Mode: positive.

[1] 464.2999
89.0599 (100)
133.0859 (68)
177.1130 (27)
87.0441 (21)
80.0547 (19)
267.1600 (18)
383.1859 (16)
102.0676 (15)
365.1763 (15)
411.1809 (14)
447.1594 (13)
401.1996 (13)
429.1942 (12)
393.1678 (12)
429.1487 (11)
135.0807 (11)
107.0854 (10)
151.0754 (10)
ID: By mass alone: 151.0754 C9H11O2+, 135.0807 C9H11O+, 133.0859 C6H13O3+, 107.0854 C8H11+, 89.0599 C4H9O2+, 87.0441 C4H7O2+. Commonly read as 133.0859 (polyethylene glycol unit), 89.0599 (polyethylene glycol unit), though other structures fit. Formula candidates: C26H42NO6+ (48% of fragment height). It comes off at 367 s.

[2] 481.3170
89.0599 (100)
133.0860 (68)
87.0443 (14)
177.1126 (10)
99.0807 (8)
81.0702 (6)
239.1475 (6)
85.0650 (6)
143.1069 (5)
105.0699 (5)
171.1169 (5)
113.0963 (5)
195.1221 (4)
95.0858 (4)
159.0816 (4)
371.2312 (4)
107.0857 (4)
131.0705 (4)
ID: By mass alone: 143.1069 C8H15O2+, 133.0860 C6H13O3+, 99.0807 C6H11O+, 89.0599 C4H9O2+, 87.0443 C4H7O2+, 85.0650 C5H9O+, 81.0702 C6H9+. Commonly read as 133.0860 (polyethylene glycol unit), 89.0599 (polyethylene glycol unit), though other structures fit. Formula candidates: C27H45O7+ (79% of fragment height). It comes off at 375 s.

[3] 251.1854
89.0599 (100) C4H9O2+ (loss of C8H18O3)
133.0859 (27) C6H13O3+ (loss of C6H14O2)
233.1176 (22)
233.1533 (15)
137.0961 (15) C9H13O+ (loss of C3H14O4)
109.0649 (15) C7H9O+ (loss of C5H18O4)
205.1223 (15)
162.0849 (13)
187.1119 (11)
175.1123 (11)
144.0737 (11)
145.1223 (11) C8H17O2+ (loss of C4H10O3)
145.1015 (11)
251.1875 (11) precursor
195.1235 (10) C8H19O5+ (loss of C4H8)
191.1066 (10)
159.1174 (9)
161.0809 (9)
ID: Tentatively Tetraethyleneglycol monobutyl ether, CCCCOCCOCCOCCOCCO or a related isomer (C12H26O5, [M+H]+). Class: Organooxygen compounds. It comes off at 344 s.
Ranked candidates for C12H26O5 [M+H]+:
Tetraethyleneglycol monobutyl ether, CCCCOCCOCCOCCOCCO, p=40%
not listed, p=60%

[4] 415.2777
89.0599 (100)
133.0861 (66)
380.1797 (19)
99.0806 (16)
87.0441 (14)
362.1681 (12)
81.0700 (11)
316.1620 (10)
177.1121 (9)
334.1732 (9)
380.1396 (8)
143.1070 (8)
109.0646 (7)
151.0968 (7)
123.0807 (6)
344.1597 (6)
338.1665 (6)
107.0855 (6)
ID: By mass alone: 151.0968 C6H15O4+, 143.1070 C8H15O2+, 133.0861 C6H13O3+, 123.0807 C8H11O+, 109.0646 C7H9O+, 107.0855 C8H11+, 99.0806 C6H11O+, 89.0599 C4H9O2+, 87.0441 C4H7O2+, 81.0700 C6H9+. Commonly read as 133.0861 (polyethylene glycol unit), 89.0599 (polyethylene glycol unit), though other structures fit. It comes off at 362 s.

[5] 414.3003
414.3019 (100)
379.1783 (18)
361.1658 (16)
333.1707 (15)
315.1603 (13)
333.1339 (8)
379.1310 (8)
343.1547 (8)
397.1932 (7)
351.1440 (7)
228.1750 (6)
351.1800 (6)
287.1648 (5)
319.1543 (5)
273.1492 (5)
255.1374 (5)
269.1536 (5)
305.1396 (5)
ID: Unassigned. It comes off at 364 s.

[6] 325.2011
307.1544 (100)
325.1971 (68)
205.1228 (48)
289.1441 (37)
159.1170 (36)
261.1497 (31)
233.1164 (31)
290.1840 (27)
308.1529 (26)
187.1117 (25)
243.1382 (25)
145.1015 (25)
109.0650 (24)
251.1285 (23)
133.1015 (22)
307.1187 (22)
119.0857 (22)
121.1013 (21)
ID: Likely calcium adduct ion: CaC12H33N2O5+. It comes off at 349 s.

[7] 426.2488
96.0809 (100) C6H10N+
408.2388 (62) C22H34NO6+ (loss of H2O)
426.2516 (41) precursor
391.1774 (31)
345.1702 (22) C20H25O5+ (loss of C2H11NO2)
373.1647 (21)
114.0916 (19) C6H12NO+
363.1810 (17) C20H27O6+ (loss of C2H9NO)
409.1920 (17)
184.0968 (16) C9H14NO3+
97.0649 (16) C6H9O+
99.0443 (13) C5H7O2+
94.0653 (13) C6H8N+
249.1488 (12) C15H21O3+ (loss of C7H15NO4)
161.1326 (12) C12H17+
114.0552 (12) C5H8NO2+
277.1437 (11) C16H21O4+ (loss of C6H15NO3)
231.1377 (11) C15H19O2+ (loss of C7H17NO5)
ID: Best ion formula, uncertain: C22H36NO7+. This scan alone may not settle the call. It comes off at 371 s.

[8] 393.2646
89.0598 (100)
133.0861 (63)
375.1385 (19)
375.1850 (19)
99.0806 (18) C6H11O+
177.1125 (15)
87.0444 (14) C4H7O2+
81.0702 (12) C6H9+
357.1707 (11)
107.0856 (11) C8H11+
173.0964 (9) C12H13O+
145.1011 (9) C11H13+
311.1647 (9)
358.1703 (8)
85.0650 (8) C5H9O+
171.1178 (8) C13H15+
109.0651 (8) C7H9O+
329.1381 (8)
ID: Best ion formula, uncertain: C23H37O5+. It comes off at 352 s.

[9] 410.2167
375.1434 (100)
375.1815 (93) C21H27O6+ (loss of H2O + NH3)
393.1491 (89)
347.1498 (59) C19H23O6+ (loss of C2H9NO)
357.1707 (58) C21H25O5+ (loss of 2 H2O + NH3)
329.1384 (55) C19H21O5+ (loss of C2H11NO2)
329.1754 (52) C20H25O4+ (loss of CH7NO3)
393.1929 (49)
301.1438 (41) C18H21O4+ (loss of C3H11NO3)
311.1647 (40) C20H23O3+ (loss of CH9NO4)
357.1327 (35)
283.1695 (30) C19H23O2+ (loss of C2H9NO5)
311.1278 (27) C19H19O4+ (loss of C2H13NO3)
339.1592 (27) C21H23O4+ (loss of H9NO3)
283.1328 (25) C18H19O3+ (loss of C3H13NO4)
315.1586 (25) C19H23O4+ (loss of C2H9NO3)
347.1867 (24) C20H27O5+ (loss of CH5NO2)
229.1228 (23) C15H17O2+ (loss of C6H15NO5)
ID: C21H32NO7+; most likely C21H28O7 as [M+NH4]+. No structure assigned. It comes off at 369 s.

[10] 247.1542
113.0598 (100) C6H9O2+ (loss of C6H14O3)
124.1203 (29)
108.0890 (12)
123.1169 (10) C9H15+ (loss of C3H8O5)
188.0532 (10)
131.0704 (10) C6H11O3+ (loss of C6H12O2)
107.0856 (10) C8H11+ (loss of C4H12O5)
229.1219 (7)
124.0875 (6)
187.1117 (5)
229.0865 (4)
159.1170 (4)
170.1255 (4)
81.0702 (3)
151.1118 (3)
201.1274 (3)
152.1152 (3)
93.0699 (3)
ID: C12H23O5+; most likely C12H22O5 as [M+H]+. No structure assigned. It comes off at 367 s.

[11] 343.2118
205.1222 (100)
251.1277 (79)
233.1169 (69)
203.1430 (50)
267.1592 (50) C15H23O4+ (loss of C3H8O2)
249.1486 (46) C15H21O3+ (loss of C3H10O3)
187.1118 (39) C13H15O+ (loss of C5H16O5)
325.2025 (35)
165.0911 (31) C10H13O2+ (loss of C8H18O4)
307.1908 (31) C18H27O4+ (loss of 2 H2O)
107.0854 (28) C8H11+
221.1535 (26) C14H21O2+ (loss of C4H10O4)
261.1855 (25) C17H25O2+ (loss of CH6O4)
159.1169 (25) C12H15+ (loss of C6H16O6)
83.0858 (25) C6H11+
289.1788 (24)
99.0806 (23) C6H11O+
308.1573 (23)
ID: Best ion formula, uncertain: C18H31O6+. It comes off at 348 s.

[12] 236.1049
183.1017 (100)
159.0654 (69)
165.0912 (56)
123.0805 (35) C8H11O+ (loss of C2H8ClNO2)
219.0785 (28) C10H16ClO3+ (loss of NH3)
201.0679 (23) C10H14ClO2+ (loss of H2O + NH3)
119.0857 (22) C9H11+ (loss of CH8ClNO3)
147.0806 (16)
99.0441 (12) C5H7O2+ (loss of C5H12ClNO)
218.1172 (7)
176.1065 (6)
155.1066 (6) C9H15O2+ (loss of CH4ClNO)
95.0856 (5) C7H11+ (loss of C3H8ClNO3)
105.0700 (4) C8H9+ (loss of C2H10ClNO3)
143.0260 (4)
141.0910 (3)
137.0961 (3)
127.0752 (3)
ID: Ion formula C10H19ClNO3+; adduct and structure open. It comes off at 355 s.

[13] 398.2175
363.1438 (100)
345.1705 (74) C20H25O5+ (loss of 2 H2O + NH3)
317.1383 (73) C18H21O5+ (loss of C2H11NO2)
363.1814 (73) C20H27O6+ (loss of H2O + NH3)
381.1514 (68)
317.1756 (51) C19H25O4+ (loss of CH7NO3)
335.1490 (47) C18H23O6+ (loss of C2H9NO)
299.1647 (41) C19H23O3+ (loss of CH9NO4)
345.1324 (40)
271.1330 (38) C17H19O3+ (loss of C3H13NO4)
381.1993 (34)
327.1594 (30) C20H23O4+ (loss of H9NO3)
299.1284 (28) C18H19O4+ (loss of C2H13NO3)
335.1858 (27) C19H27O5+ (loss of CH5NO2)
289.1440 (26) C17H21O4+ (loss of C3H11NO3)
229.1218 (19)
257.1175 (18)
243.1385 (18)
ID: C20H32NO7+; most likely C20H28O7 as [M+NH4]+. No structure assigned. It comes off at 365 s.

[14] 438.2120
403.1777 (100)
357.1702 (70) C21H25O5+ (loss of CH7NO3)
421.1922 (65)
375.1817 (61) C21H27O6+ (loss of CH5NO2)
89.0600 (52) C4H9O2+
385.1652 (52) C22H25O6+ (loss of 2 H2O + NH3)
339.1602 (44) C21H23O4+ (loss of CH9NO4)
133.0860 (32) C6H13O3+
403.1360 (29)
370.2382 (29)
311.1643 (28) C20H23O3+ (loss of C2H9NO5)
329.1768 (28)
357.1332 (24) C20H21O6+ (loss of C2H11NO2)
343.1544 (23) C20H23O5+ (loss of C2H9NO3)
438.2107 (23) precursor
367.1552 (22) C22H23O5+ (loss of H9NO3)
297.1485 (22) C19H21O3+ (loss of C3H11NO5)
325.1449 (21)
ID: C22H32NO8+; most likely C22H28O8 as [M+NH4]+. No structure assigned. It comes off at 359 s.

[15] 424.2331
389.1570 (100)
407.1693 (77)
343.1542 (61) C20H23O5+ (loss of C2H11NO2)
361.1653 (50) C20H25O6+ (loss of C2H9NO)
371.1462 (41)
325.1435 (33) C20H21O4+ (loss of C2H13NO3)
371.1880 (33)
389.1985 (31)
297.1492 (31) C19H21O3+ (loss of C3H13NO4)
315.1594 (27) C19H23O4+ (loss of C3H11NO3)
343.1912 (26) C21H27O4+ (loss of CH7NO3)
283.1337 (20)
325.1802 (20) C21H25O3+ (loss of CH9NO4)
424.2365 (19) precursor
347.1493 (18) C19H23O6+ (loss of C3H11NO)
255.1385 (18)
269.1541 (16)
301.1446 (16)
ID: C22H34NO7+; most likely C22H30O7 as [M+NH4]+. No structure assigned. It comes off at 374 s.

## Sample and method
Source given for the study: environmental samples
MS platform: Q Exactive
Sample: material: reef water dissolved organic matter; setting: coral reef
Title: Moorea2021 Diel PearlJam Recharge
